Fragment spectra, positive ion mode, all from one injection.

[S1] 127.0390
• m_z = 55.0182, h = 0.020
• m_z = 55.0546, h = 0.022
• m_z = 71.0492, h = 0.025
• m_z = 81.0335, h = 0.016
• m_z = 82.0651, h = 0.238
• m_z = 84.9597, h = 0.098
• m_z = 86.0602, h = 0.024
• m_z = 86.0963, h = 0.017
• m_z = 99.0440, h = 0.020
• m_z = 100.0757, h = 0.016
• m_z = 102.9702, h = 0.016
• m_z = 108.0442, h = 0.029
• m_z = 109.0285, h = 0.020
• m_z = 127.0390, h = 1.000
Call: Composition C6H7O3+; not identified further. Eluted at 270 s.

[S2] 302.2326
• m_z = 57.0701, h = 0.045, id = C4H9+
• m_z = 73.0284, h = 0.663, id = C3H5O2+
• m_z = 84.9600, h = 0.060
• m_z = 86.0962, h = 0.195, id = C5H12N+
• m_z = 116.0707, h = 0.050, id = C5H10NO2+
• m_z = 144.0842, h = 0.115
• m_z = 184.2057, h = 0.122, id = C12H26N+
• m_z = 219.8979, h = 0.036
• m_z = 230.2116, h = 0.146, id = C13H28NO2+
• m_z = 237.9071, h = 0.211
• m_z = 240.2321, h = 0.154, id = C15H30NO+
• m_z = 256.2269, h = 0.645, id = C15H30NO2+
• m_z = 256.8821, h = 0.037
• m_z = 302.2324, h = 1.000, id = C16H32NO4+ precursor
Call: Ion formula probably C16H32NO4+. (p = 0.89). Eluted at 306 s.

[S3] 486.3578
• m_z = 86.0963, h = 0.604, id = C5H12N+
• m_z = 95.0854, h = 0.057, id = C7H11+
• m_z = 132.1018, h = 1.000, id = C6H14NO2+
• m_z = 199.1480, h = 0.191, id = C15H19+
• m_z = 209.1322, h = 0.229, id = C16H17+
• m_z = 213.1637, h = 0.198, id = C16H21+
• m_z = 214.1443, h = 0.286, id = C11H20NO3+
• m_z = 225.1640, h = 0.056, id = C17H21+
• m_z = 227.1427, h = 0.195, id = C16H19O+
• m_z = 227.1794, h = 0.146, id = C17H23+
• m_z = 319.2418, h = 0.481
• m_z = 337.2523, h = 0.901, id = C24H33O+
• m_z = 338.2553, h = 0.099
• m_z = 468.3460, h = 0.280, id = C30H46NO3+
Call: [M+H-2H2O]+ of C30H51NO6; probably Leucocholic acid, CC(C)CC(NC(=O)CCC(C)C1CCC2C3C(O)CC4CC(O)CCC4(C)C3CC(O)C12C)C(=O)O or a near isomer. Class: Steroids and steroid derivatives. (p = 0.85). Eluted at 353 s.
Candidates for C30H51NO6 [M+H-2H2O]+, with the chance of each: 47% Leucocholic acid, CC(C)CC(NC(=O)CCC(C)C1CCC2C3C(O)CC4CC(O)CCC4(C)C3CC(O)C12C)C(=O)O; 21% Ile-CA, CCC(C)C(NC(=O)CCC(C)C1CCC2C3C(O)CC4CC(O)CCC4(C)C3CC(O)C12C)C(=O)O; 32% none of these

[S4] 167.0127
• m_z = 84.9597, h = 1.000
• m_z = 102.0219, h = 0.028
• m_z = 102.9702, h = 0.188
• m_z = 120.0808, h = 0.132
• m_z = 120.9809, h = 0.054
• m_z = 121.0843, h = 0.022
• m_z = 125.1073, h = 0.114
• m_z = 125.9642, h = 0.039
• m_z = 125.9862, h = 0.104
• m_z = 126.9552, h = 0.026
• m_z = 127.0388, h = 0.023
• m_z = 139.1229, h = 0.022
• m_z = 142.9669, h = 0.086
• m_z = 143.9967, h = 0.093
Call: Probably not a sample metabolite as such: calcium adduct ion, CaC5H7N2O2+. This scan alone may not settle the call. (p = 0.84). Eluted at 344 s.

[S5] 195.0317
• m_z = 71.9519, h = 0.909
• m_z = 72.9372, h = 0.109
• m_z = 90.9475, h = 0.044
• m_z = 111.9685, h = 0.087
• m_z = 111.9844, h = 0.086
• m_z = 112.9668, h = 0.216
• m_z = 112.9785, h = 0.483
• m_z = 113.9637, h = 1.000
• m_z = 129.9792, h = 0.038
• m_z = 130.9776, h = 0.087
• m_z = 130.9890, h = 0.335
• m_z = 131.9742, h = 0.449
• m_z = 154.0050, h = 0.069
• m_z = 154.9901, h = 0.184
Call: Reads as inorganic or metal-containing ion. (p = 0.80). Eluted at 306 s.

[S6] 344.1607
• m_z = 69.0699, h = 0.156, id = C5H9+
• m_z = 86.0965, h = 0.180, id = C5H12N+
• m_z = 203.0812, h = 0.131, id = C11H11N2O2+
• m_z = 213.0656, h = 0.086, id = C12H9N2O2+
• m_z = 230.0923, h = 1.000, id = C12H12N3O2+
• m_z = 231.0763, h = 0.422, id = C12H11N2O3+
• m_z = 240.2320, h = 0.199
• m_z = 256.8810, h = 0.148
• m_z = 298.1538, h = 0.479
• m_z = 311.1958, h = 0.251
• m_z = 312.1988, h = 0.078
• m_z = 325.2099, h = 0.076
• m_z = 326.2166, h = 0.067
• m_z = 344.1593, h = 0.082, id = C18H22N3O4+ precursor
Call: Likely formula C18H21N3O4 ([M+H]+, ion C18H22N3O4+). (p = 0.76). Eluted at 310 s.

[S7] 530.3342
• m_z = 86.0965, h = 0.441, id = C5H12N+
• m_z = 130.0653, h = 0.143, id = C9H8N+
• m_z = 132.0807, h = 0.052, id = C9H10N+
• m_z = 159.0918, h = 0.490, id = C10H11N2+
• m_z = 185.1640, h = 0.052, id = C10H21N2O+
• m_z = 187.0867, h = 0.179, id = C11H11N2O+
• m_z = 198.1284, h = 0.070, id = C14H16N+
• m_z = 200.1431, h = 0.194, id = C14H18N+
• m_z = 227.1544, h = 0.066, id = C15H19N2+
• m_z = 255.1490, h = 0.354, id = C16H19N2O+
• m_z = 258.1609, h = 0.052, id = C15H20N3O+
• m_z = 272.1754, h = 1.000, id = C16H22N3O+
• m_z = 300.1704, h = 0.186, id = C17H22N3O2+
• m_z = 301.1506, h = 0.121, id = C12H21N4O5+
Call: Ion formula probably C28H44N5O5+. (p = 0.84). Eluted at 248 s.

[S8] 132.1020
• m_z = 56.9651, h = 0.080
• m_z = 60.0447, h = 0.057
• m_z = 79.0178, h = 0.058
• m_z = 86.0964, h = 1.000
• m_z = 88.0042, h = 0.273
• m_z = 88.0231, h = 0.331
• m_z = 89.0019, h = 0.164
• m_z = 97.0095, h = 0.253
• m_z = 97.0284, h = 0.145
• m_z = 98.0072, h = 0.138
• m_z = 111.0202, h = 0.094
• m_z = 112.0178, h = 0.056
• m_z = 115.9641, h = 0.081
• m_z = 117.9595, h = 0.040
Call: Likely formula C6H13NO2 ([M+H]+, ion C6H14NO2+). Much of the strong signal is not assigned to this ion. Eluted at 333 s.

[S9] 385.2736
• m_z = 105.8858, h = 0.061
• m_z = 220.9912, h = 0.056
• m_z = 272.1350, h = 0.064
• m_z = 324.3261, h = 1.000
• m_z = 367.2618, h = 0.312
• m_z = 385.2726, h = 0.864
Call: Composition C25H37O3+; not identified further. This scan alone may not settle the call. Eluted at 367 s.

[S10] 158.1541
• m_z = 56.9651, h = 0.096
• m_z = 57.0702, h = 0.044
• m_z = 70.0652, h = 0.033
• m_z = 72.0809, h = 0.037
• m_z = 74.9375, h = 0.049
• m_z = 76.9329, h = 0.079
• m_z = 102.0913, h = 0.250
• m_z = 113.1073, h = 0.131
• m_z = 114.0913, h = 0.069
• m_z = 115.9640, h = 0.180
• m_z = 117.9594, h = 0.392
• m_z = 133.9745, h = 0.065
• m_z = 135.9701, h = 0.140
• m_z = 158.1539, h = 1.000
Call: Ion formula probably C9H20NO+. The call may need more than this one scan. Eluted at 383 s.

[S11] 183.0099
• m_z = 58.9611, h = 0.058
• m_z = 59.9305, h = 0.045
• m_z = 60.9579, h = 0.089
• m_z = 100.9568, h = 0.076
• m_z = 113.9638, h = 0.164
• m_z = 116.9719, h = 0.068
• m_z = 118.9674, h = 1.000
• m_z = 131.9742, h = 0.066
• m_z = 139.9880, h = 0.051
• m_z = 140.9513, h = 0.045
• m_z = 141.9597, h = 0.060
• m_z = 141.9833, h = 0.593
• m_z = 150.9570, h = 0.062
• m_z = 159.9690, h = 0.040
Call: Reads as inorganic or metal-containing ion. (p = 0.80). Eluted at 355 s.

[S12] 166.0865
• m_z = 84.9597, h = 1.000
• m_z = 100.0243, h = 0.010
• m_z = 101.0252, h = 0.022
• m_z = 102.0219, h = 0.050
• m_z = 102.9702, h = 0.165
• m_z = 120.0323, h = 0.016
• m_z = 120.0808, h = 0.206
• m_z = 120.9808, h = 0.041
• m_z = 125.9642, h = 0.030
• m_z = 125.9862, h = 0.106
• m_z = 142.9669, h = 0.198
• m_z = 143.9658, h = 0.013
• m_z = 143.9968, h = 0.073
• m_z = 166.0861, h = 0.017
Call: Composition C9H12NO2+; not identified further. Much of the strong signal is not assigned to this ion. Eluted at 278 s.

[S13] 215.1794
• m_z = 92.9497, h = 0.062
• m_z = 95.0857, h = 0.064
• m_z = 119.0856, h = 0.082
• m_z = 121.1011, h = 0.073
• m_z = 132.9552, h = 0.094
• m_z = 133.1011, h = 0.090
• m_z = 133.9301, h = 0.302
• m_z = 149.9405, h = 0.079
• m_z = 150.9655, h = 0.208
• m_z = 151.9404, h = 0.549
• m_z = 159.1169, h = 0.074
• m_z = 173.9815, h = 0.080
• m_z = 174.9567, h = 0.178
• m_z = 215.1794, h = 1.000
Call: Composition C16H23+; not identified further. This scan alone may not settle the call. Much of the strong signal is not assigned to this ion. Eluted at 391 s.

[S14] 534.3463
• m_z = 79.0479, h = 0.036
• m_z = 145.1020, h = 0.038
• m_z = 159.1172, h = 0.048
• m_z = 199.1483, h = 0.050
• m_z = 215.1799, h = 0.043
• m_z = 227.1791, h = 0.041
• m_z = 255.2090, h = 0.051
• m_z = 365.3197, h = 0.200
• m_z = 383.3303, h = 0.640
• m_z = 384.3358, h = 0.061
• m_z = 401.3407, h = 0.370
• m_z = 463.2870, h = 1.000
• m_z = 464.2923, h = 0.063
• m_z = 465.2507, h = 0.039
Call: Likely formula C27H48O7S ([M+NH4]+, ion C27H52NO7S+). Eluted at 375 s.

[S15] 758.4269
• m_z = 70.0652, h = 0.165, id = C4H8N+
• m_z = 72.0808, h = 0.034
• m_z = 86.0967, h = 0.099, id = C5H12N+
• m_z = 130.0647, h = 0.036
• m_z = 141.1022, h = 0.125, id = C7H13N2O+
• m_z = 159.0915, h = 0.027
• m_z = 247.1109, h = 0.301
• m_z = 272.1767, h = 0.204, id = C18H24O2+•
• m_z = 282.1808, h = 0.082, id = C14H24N3O3+
• m_z = 300.1707, h = 1.000
• m_z = 300.2036, h = 0.036
• m_z = 301.1729, h = 0.031
• m_z = 399.2383, h = 0.130
• m_z = 457.8987, h = 0.029
Call: Ion formula probably C38H60N7O7S+. (p = 0.54). Eluted at 261 s.
Candidates for C38H59N7O7S [M+H]+, with the chance of each: 11% CSCCC(NC(=O)C1CCCN1C(=O)C(NC(=O)C(CC(C)C)NC(=O)C(Cc1c[nH]c2ccccc12)NC(=O)C(N)CC(C)C)C(C)C)C(=O)O (in silico); 89% none of these

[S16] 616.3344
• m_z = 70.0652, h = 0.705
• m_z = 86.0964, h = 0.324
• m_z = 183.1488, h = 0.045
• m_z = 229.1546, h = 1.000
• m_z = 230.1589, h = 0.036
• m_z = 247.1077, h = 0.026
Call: Fragments with one fitting formula: 86.0964 C5H12N+, 70.0652 C4H8N+. Often a marker: 86.0964 (leucine or isoleucine immonium), 70.0652 (proline immonium); isomers are possible. Eluted at 253 s.

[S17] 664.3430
• m_z = 70.0652, h = 0.042, id = C4H8N+
• m_z = 86.0962, h = 0.045, id = C5H12N+
• m_z = 165.0269, h = 0.025
• m_z = 215.1389, h = 0.028
• m_z = 323.1122, h = 0.138
• m_z = 348.1516, h = 0.091, id = C12H22N5O7+
• m_z = 364.2203, h = 0.037
• m_z = 408.1998, h = 0.239
• m_z = 436.1931, h = 0.029
• m_z = 454.2049, h = 0.129
• m_z = 461.2351, h = 0.089
• m_z = 551.2595, h = 1.000
• m_z = 552.2604, h = 0.091
• m_z = 664.3402, h = 0.350, id = C32H47N7NaO7+ precursor
Call: Ion formula probably C32H47N7NaO7+. (p = 0.72). Eluted at 237 s.

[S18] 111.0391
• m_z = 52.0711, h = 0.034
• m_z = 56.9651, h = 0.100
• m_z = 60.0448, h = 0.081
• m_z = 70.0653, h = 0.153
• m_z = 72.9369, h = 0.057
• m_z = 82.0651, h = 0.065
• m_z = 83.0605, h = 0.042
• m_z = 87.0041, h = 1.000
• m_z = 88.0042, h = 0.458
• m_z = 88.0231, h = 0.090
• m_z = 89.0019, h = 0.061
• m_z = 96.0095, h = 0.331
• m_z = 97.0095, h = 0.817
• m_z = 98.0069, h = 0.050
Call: Fragments with one fitting formula: 60.0448 C2H6NO+. Eluted at 374 s.

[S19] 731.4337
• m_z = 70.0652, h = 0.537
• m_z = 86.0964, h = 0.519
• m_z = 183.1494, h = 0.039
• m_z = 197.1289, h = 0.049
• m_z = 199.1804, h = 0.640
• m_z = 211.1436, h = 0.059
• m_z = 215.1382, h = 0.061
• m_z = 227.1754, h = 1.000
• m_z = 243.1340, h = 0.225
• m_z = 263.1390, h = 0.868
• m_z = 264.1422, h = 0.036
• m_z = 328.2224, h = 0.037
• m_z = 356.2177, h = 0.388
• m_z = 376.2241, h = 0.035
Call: Fragments with one fitting formula: 86.0964 C5H12N+, 70.0652 C4H8N+. Often a marker: 86.0964 (leucine or isoleucine immonium), 70.0652 (proline immonium); isomers are possible. Eluted at 255 s.

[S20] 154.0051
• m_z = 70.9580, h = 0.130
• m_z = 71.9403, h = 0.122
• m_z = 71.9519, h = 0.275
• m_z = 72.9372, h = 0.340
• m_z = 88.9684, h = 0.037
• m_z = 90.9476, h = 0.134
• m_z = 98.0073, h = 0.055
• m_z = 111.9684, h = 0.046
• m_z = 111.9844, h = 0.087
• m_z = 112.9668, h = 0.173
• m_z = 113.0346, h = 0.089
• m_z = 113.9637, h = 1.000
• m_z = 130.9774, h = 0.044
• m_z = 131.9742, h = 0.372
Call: Reads as inorganic or metal-containing ion. (p = 0.80). Eluted at 374 s.

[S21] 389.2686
• m_z = 145.1011, h = 0.056, id = C11H13+
• m_z = 159.1170, h = 0.077, id = C12H15+
• m_z = 197.1324, h = 0.362, id = C15H17+
• m_z = 211.1476, h = 0.062, id = C16H19+
• m_z = 225.1635, h = 0.056, id = C17H21+
• m_z = 243.1384, h = 0.053, id = C16H19O2+
• m_z = 245.1535, h = 0.062, id = C16H21O2+
• m_z = 259.1695, h = 0.072, id = C17H23O2+
• m_z = 311.1999, h = 0.053, id = C21H27O2+
• m_z = 317.2262, h = 0.067, id = C24H29+
• m_z = 335.2367, h = 0.159, id = C24H31O+
• m_z = 353.2472, h = 1.000, id = C24H33O2+
• m_z = 354.2506, h = 0.088
• m_z = 371.2578, h = 0.540, id = C24H35O3+
Call: Composition C24H37O4+; not identified further. Class: Steroids and steroid derivatives. This scan alone may not settle the call. (p = 0.98). Eluted at 325 s.

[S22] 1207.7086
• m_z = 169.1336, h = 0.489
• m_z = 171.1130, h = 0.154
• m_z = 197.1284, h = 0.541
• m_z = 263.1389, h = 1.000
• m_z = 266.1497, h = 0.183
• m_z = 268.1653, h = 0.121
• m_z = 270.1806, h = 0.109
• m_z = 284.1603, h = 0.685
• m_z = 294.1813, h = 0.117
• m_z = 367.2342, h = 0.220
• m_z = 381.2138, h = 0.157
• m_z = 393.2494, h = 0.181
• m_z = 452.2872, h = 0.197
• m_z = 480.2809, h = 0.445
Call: Fragments with one fitting formula: 171.1130 C8H15N2O2+, 169.1336 C9H17N2O+. Eluted at 246 s.

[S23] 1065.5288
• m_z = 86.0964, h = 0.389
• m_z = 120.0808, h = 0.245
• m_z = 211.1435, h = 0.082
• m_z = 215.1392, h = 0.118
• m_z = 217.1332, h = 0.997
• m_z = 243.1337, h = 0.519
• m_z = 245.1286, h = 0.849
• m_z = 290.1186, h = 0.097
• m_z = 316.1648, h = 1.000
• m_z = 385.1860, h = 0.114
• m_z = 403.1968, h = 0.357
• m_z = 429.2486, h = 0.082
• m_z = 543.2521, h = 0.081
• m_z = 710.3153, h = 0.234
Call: Fragments with one fitting formula: 120.0808 C8H10N+, 86.0964 C5H12N+. Often a marker: 120.0808 (phenylalanine immonium), 86.0964 (leucine or isoleucine immonium); isomers are possible. Eluted at 238 s.

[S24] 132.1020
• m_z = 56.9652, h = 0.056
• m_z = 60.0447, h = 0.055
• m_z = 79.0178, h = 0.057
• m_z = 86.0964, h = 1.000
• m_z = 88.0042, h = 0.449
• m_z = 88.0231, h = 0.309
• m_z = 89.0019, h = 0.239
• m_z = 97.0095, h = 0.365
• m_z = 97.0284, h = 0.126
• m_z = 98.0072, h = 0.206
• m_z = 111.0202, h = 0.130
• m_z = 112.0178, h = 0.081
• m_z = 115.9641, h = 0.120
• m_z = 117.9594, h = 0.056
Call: Ion formula probably C6H14NO2+. The call may need more than this one scan. Much of the strong signal is not assigned to this ion. Eluted at 374 s.

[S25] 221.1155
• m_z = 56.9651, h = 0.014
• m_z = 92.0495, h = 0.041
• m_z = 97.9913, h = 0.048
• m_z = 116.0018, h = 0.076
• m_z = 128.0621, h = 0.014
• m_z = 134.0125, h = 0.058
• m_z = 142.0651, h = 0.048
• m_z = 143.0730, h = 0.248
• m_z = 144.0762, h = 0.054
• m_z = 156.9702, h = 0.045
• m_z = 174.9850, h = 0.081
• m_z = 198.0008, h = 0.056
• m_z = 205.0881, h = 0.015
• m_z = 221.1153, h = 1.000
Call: Ion formula probably C16H14N+. The selected precursor is its M+1 isotope peak. Eluted at 257 s.

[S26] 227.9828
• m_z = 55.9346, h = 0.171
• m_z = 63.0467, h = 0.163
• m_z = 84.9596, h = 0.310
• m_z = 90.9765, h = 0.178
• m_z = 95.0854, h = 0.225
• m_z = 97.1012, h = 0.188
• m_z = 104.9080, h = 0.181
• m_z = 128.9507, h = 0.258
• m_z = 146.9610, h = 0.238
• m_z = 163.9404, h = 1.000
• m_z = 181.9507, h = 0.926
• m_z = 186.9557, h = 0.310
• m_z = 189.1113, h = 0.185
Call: Reads as inorganic or metal-containing ion. (p = 0.80). Eluted at 332 s.

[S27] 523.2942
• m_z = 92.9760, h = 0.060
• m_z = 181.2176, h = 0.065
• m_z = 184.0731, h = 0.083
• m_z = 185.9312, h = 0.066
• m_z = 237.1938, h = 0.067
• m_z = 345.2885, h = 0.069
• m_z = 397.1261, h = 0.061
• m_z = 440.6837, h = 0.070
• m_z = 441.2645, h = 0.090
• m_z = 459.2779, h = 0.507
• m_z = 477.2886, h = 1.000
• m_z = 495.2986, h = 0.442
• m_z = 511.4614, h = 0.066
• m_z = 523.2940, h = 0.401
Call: Losses from the precursor: CO to 495.2986, CH2O2 to 477.2886, CH2O2 + H2O to 459.2779. Eluted at 331 s.

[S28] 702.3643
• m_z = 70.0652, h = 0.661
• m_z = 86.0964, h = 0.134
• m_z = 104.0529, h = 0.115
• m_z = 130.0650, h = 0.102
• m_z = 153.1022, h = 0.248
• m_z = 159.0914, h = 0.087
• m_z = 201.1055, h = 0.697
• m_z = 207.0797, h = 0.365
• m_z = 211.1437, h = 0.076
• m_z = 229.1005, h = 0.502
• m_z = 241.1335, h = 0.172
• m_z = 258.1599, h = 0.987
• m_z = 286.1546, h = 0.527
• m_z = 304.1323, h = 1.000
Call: Fragments with one fitting formula: 159.0914 C10H11N2+, 153.1022 C8H13N2O+, 130.0650 C9H8N+, 86.0964 C5H12N+, 70.0652 C4H8N+. Often a marker: 70.0652 (proline immonium); isomers are possible. Tentative formulas, best first: C40H50F2N5O2S+ (100% of fragment height). Eluted at 235 s.

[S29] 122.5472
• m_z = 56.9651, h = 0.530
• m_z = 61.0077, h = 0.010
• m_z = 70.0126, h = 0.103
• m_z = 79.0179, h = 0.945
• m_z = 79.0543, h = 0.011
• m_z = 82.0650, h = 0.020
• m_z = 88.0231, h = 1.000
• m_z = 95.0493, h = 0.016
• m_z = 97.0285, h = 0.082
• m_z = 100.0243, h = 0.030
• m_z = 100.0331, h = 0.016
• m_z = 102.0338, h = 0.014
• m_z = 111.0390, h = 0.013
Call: No confident match or formula. Eluted at 263 s.

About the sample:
Organism listed for the study: Mammalia
Instrument: Q Exactive
Material: in vitro digested food
Method: LC-MS/MS, Q Exactive, DDA
Extract: 50% methanol
Project: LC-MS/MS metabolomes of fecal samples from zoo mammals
Keywords: Feces
Repository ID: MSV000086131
